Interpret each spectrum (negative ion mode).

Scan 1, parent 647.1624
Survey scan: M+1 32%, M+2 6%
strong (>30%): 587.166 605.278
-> Composition C30H31O16-; not identified further. A better scan would help confirm this. tR 3135 s. Collision energy 35.

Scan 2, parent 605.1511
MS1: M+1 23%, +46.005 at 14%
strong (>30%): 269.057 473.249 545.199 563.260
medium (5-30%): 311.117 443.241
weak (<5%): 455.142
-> Composition C28H29O15-; not identified further. A better scan would help confirm this. Some main peaks are unassigned, so the spectrum may be mixed. tR 3152 s. Collision energy 35.

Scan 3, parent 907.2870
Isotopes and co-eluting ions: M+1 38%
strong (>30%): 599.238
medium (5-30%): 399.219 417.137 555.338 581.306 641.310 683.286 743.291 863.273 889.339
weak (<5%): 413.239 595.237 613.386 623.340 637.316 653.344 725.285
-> Best ion formula, uncertain: C42H51O22-. tR 3142 s. Collision energy 35.

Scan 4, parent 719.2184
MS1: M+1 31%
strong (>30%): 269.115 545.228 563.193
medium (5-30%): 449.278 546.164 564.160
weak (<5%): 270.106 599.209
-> Best ion formula, uncertain: C34H39O17-. A better scan would help confirm this. tR 3148 s. Collision energy 35.

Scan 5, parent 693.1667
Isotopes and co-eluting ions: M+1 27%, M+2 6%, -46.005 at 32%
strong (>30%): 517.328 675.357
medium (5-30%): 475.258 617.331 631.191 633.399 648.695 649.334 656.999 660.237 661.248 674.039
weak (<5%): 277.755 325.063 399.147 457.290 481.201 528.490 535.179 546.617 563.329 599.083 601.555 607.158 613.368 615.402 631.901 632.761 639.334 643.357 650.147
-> Best ion formula, uncertain: C31H33O18-. This ion alone may not settle the call. Some main peaks are unassigned, so the spectrum may be mixed. tR 3146 s. Collision energy 35.

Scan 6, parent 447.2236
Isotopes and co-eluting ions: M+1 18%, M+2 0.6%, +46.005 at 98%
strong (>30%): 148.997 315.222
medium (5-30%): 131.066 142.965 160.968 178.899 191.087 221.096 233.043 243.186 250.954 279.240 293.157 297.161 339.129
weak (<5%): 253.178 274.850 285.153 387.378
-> Composition C21H35O10-; not identified further. A better scan would help confirm this. Some main peaks are unassigned, so the spectrum may be mixed. tR 3164 s. Collision energy 35.

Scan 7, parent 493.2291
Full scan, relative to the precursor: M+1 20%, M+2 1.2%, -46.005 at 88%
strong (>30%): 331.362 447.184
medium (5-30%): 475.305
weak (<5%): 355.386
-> Best ion formula, uncertain: C22H37O12-. A better scan would help confirm this. tR 3169 s. Collision energy 35.

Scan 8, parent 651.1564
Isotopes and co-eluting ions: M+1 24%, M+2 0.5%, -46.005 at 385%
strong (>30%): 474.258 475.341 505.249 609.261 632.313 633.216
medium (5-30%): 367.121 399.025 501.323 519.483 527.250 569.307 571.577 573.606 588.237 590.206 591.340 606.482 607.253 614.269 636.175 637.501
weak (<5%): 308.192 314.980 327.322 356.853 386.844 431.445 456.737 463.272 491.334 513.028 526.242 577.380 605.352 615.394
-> Composition C29H31O17-; not identified further. This ion alone may not settle the call. Some main peaks are unassigned, so the spectrum may be mixed. tR 3131 s. Collision energy 35.

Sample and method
Listed for the study as a whole: Petroselinum crispum, blank sample
Acquired on: LTQ-FT (Thermo Fisher Scientific)
This injection: cultivar: Paramount; organism: Petroselinum crispum; tissue: shoot; treatment: greenhouse grown, 34S labeled
Title: LC-MS analysis of parsley
